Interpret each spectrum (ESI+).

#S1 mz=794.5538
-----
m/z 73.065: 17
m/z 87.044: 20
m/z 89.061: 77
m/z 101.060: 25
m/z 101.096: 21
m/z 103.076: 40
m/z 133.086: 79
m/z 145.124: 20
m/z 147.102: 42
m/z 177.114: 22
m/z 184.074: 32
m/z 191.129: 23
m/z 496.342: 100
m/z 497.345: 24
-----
Small ions: 89.061 C4H9O2+, 87.044 C4H7O2+. The spectrum may be mixed. Elutes at 5.4 min. CE 20.

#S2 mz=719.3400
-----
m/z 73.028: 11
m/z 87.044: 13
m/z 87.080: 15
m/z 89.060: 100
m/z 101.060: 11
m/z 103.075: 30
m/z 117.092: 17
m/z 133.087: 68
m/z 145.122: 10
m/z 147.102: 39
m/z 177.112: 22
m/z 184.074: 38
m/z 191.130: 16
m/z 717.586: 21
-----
Small ions: 89.060 C4H9O2+, 87.044 C4H7O2+, 73.028 C3H5O2+. The spectrum may be mixed. Elutes at 5.5 min. CE 20.

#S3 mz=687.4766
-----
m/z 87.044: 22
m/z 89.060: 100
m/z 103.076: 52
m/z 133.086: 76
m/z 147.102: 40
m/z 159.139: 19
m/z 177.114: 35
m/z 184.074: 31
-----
Small ions: 89.060 C4H9O2+, 87.044 C4H7O2+. The spectrum may be mixed. Elutes at 5.3 min. CE 20.

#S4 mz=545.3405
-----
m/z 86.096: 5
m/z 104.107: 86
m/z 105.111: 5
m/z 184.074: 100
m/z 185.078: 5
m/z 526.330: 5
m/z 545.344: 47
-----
A weak lead: LPC 20:4, C28H50NO7P, [M+H]+. What was isolated is the M+1 isotope of that ion. (p = 0.65). Elutes at 5.8 min. CE 20.

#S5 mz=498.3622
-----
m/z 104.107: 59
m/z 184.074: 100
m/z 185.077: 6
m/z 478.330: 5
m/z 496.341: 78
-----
Small ions: 104.107 C5H14NO+. Ranked ion formulas (unconfirmed): C31H48NO4+, score 0.11. Elutes at 5.9 min. CE 20.

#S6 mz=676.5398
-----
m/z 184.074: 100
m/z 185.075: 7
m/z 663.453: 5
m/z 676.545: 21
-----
Tentative composition C36H75N3O6P+. (p = 0.53). Elutes at 6.1 min. CE 20.
Chance of each structure for C36H74N3O6P [M+H]+: CCCCCCCCCCCCCC(=O)NCC(COP(=O)([O-])OCC[N+](C)(C)C)NC(=O)CCCCCCCCCCCCC: 0.30 | not listed: 0.70

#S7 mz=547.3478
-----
m/z 86.096: 6 = C5H12N+
m/z 104.107: 91 = C5H14NO+
m/z 105.110: 9
m/z 184.073: 100
m/z 185.077: 7
m/z 528.342: 6
m/z 544.342: 34
m/z 545.342: 54
-----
Tentative composition C25H53N2NaO7P+. Another ion of the same compound would help confirm this. (p = 0.74). Elutes at 6.1 min. CE 20.

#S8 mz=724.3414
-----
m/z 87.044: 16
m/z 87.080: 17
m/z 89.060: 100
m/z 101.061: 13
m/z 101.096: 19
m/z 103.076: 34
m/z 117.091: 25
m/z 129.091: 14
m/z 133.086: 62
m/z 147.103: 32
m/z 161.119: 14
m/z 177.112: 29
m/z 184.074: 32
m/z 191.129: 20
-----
Small ions: 89.060 C4H9O2+, 87.044 C4H7O2+. Ranked ion formulas (unconfirmed): C32H54NO17+, score 0.39. The spectrum may be mixed. Elutes at 5.5 min. CE 20.

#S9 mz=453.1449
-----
m/z 207.092: 98
m/z 208.097: 21
m/z 223.087: 16
m/z 235.098: 100
m/z 236.102: 16
m/z 251.092: 31
m/z 415.302: 22
m/z 435.135: 50 = C22H20ClN6O2+ (loss of H2O)
m/z 436.142: 13
m/z 437.128: 15
m/z 453.146: 40 = precursor
-----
Tentative composition C22H22ClN6O3+. (p = 0.59). Elutes at 5.3 min. CE 20.

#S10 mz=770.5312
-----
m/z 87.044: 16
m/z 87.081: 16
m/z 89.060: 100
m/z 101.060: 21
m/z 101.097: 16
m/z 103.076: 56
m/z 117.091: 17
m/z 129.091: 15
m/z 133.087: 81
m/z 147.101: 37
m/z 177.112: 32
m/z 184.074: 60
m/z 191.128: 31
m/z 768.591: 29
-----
Small ions: 89.060 C4H9O2+, 87.044 C4H7O2+. The spectrum may be mixed. Elutes at 5.5 min. CE 20.

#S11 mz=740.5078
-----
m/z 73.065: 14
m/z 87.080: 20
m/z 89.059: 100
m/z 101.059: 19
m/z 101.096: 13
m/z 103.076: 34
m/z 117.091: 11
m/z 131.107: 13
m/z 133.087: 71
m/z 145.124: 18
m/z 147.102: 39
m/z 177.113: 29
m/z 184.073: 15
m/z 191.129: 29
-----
Small ions: 89.059 C4H9O2+. Ranked ion formulas (unconfirmed): C37H75NO11P+, score 0.32; C38H75ClNO10+, score 0.12. The spectrum may be mixed. Elutes at 5.4 min. CE 20.

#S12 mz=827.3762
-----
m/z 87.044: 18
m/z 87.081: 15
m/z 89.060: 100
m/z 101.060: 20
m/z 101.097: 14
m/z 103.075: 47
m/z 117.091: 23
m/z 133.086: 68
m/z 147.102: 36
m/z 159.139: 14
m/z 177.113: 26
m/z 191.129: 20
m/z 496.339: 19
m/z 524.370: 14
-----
Small ions: 89.060 C4H9O2+, 87.044 C4H7O2+. The spectrum may be mixed. Elutes at 5.5 min. CE 20.

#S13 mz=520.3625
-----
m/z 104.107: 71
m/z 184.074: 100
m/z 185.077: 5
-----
Small ions: 104.107 C5H14NO+. Ranked ion formulas (unconfirmed): C28H51NNaO6+, score 0.15. Elutes at 6.2 min. CE 20.

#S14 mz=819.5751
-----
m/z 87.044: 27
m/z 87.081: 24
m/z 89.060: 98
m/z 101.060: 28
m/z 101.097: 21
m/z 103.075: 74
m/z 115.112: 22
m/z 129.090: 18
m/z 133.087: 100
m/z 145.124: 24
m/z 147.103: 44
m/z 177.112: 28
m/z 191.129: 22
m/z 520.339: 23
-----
Small ions: 89.060 C4H9O2+, 87.044 C4H7O2+. The spectrum may be mixed. Elutes at 5.5 min. CE 20.

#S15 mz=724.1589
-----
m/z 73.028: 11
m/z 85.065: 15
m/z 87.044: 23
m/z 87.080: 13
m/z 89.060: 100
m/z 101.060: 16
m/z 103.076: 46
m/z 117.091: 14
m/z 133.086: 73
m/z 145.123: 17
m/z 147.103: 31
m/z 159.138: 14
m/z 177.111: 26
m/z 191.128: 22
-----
Small ions: 89.060 C4H9O2+, 87.044 C4H7O2+, 73.028 C3H5O2+. Ranked ion formulas (unconfirmed): C27H34NO22+, score 0.12. The spectrum may be mixed. Elutes at 5.4 min. CE 20.

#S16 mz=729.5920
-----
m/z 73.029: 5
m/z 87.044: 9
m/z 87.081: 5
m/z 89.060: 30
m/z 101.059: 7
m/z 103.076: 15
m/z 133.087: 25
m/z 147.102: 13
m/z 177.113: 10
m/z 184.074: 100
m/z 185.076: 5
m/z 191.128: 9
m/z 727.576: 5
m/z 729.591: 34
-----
Small ions: 89.060 C4H9O2+, 87.044 C4H7O2+, 73.029 C3H5O2+. The spectrum may be mixed. Elutes at 5.5 min. CE 20.

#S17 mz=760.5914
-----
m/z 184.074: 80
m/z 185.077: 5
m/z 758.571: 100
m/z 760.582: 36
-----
The ion is C42H83NO8P+. Elutes at 5.8 min. CE 20.

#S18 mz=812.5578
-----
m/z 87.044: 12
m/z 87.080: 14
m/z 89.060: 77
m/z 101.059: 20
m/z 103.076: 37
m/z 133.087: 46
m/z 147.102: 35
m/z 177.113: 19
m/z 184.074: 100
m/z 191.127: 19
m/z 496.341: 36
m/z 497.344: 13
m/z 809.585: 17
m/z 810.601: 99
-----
Small ions: 89.060 C4H9O2+, 87.044 C4H7O2+. The spectrum may be mixed. Elutes at 5.4 min. CE 20.

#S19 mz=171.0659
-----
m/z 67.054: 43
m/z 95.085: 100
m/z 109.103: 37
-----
The ion is C9H7N4+. This scan alone may not settle the call. Some main peaks are unassigned, so the spectrum may be mixed. Elutes at 5.3 min. CE 20.

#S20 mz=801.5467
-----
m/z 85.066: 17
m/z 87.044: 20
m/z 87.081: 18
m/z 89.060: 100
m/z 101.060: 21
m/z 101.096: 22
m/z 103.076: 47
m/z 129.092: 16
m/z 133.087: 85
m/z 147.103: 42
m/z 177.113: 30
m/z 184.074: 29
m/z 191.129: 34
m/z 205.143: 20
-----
Small ions: 89.060 C4H9O2+, 87.044 C4H7O2+. The spectrum may be mixed. Elutes at 5.5 min. CE 20.

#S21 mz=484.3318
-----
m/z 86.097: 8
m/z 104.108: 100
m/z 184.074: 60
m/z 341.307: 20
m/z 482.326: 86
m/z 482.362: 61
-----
Small ions: 104.108 C5H14NO+, 86.097 C5H12N+. Elutes at 6.2 min. CE 20.

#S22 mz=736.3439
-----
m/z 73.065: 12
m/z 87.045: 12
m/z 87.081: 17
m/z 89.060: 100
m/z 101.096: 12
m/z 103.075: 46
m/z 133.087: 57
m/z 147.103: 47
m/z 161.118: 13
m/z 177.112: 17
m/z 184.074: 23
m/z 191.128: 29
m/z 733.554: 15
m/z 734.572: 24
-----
Small ions: 89.060 C4H9O2+, 87.045 C4H7O2+. Ranked ion formulas (unconfirmed): C33H54NO17+, score 0.20. The spectrum may be mixed. Elutes at 5.5 min. CE 20.

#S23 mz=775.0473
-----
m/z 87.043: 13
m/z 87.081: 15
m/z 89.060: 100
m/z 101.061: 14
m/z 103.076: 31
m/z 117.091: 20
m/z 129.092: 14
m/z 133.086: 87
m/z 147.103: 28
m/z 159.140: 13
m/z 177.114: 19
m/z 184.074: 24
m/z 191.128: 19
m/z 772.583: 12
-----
Small ions: 159.140 C9H19O2+, 89.060 C4H9O2+, 87.043 C4H7O2+. The spectrum may be mixed. Elutes at 5.4 min. CE 20.

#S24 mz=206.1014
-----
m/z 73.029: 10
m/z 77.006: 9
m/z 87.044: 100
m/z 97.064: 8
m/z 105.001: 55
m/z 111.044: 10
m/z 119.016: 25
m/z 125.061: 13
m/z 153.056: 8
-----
Small ions: 87.044 C4H7O2+, 73.029 C3H5O2+. Elutes at 5.3 min. CE 20.

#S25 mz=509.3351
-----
m/z 104.107: 87 = C5H14NO+
m/z 105.110: 5
m/z 184.074: 100 = C5H15NO4P+
m/z 185.077: 4
m/z 509.341: 15 = precursor
-----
A weak lead: LPC 14:0, C22H46NO7P, [M+CH3CN+H]+. Another ion of the same compound would help confirm this. (p = 0.50). Elutes at 5.7 min. CE 20.

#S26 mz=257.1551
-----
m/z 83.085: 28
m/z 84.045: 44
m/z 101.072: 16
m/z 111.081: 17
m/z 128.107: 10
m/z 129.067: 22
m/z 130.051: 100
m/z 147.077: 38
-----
Small ions: 83.085 C6H11+. Elutes at 5.3 min. CE 20.

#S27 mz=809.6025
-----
m/z 184.074: 100 = C5H15NO4P+
m/z 806.571: 26
m/z 807.577: 32
m/z 809.592: 15
-----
A weak lead: PS 36:0, C42H82NO10P, [M+NH4]+. (p = 0.58). Elutes at 6.3 min. CE 20.

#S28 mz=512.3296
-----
m/z 104.107: 77 = C5H14NO+
m/z 184.073: 91 = C5H15NO4P+
m/z 185.077: 5
m/z 494.328: 4 = C24H49NO7P+ (loss of H2O)
m/z 510.357: 100
m/z 512.336: 90 = precursor
-----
The ion is C24H51NO8P+. Likely class: Glycerophospholipids. (p = 0.91). Elutes at 5.9 min. CE 20.

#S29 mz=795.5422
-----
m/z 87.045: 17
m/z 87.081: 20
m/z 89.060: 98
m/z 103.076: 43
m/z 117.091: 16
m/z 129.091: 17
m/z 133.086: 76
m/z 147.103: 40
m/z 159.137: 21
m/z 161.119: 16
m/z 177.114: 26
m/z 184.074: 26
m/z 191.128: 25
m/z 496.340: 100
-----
Small ions: 89.060 C4H9O2+, 87.045 C4H7O2+. The spectrum may be mixed. Elutes at 5.4 min. CE 20.

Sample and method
Sample origin: Homo sapiens
Instrument: Bruker Impact II QqTOF
Study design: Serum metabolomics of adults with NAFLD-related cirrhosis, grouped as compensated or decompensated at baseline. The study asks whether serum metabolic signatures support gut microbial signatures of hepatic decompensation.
Clinical group: compensated NAFLD-related cirrhosis
Material: serum
Method: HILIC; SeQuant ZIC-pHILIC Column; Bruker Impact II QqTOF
This injection: chromatography: HILIC; SeQuant ZIC-pHILIC Column
Title: Cirrhosis-related metabolomics study
